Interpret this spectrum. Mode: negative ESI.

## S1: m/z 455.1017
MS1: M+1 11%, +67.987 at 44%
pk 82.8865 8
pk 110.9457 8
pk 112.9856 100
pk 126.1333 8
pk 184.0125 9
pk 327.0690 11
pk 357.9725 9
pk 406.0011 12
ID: Ranked ion formulas (unconfirmed): C12H27N2O12S2- (61% of fragment height). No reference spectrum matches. RT = 14.1 min Collision energy 30.

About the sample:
Source: Helicoverpa armigera
Instrument: Thermo Fusion Tribrid Orbitrap
Study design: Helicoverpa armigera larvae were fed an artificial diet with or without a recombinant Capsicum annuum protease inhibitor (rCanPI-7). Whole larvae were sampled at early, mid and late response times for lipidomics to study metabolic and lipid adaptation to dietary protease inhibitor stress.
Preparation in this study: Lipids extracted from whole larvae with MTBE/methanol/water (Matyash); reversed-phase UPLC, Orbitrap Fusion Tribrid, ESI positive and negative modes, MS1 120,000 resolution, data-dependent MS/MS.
Medium: artificial diet
Treatment: artificial diet (control)
Time: mid response (12-24 h)
Material: whole larvae
Method: negative mode
Dataset: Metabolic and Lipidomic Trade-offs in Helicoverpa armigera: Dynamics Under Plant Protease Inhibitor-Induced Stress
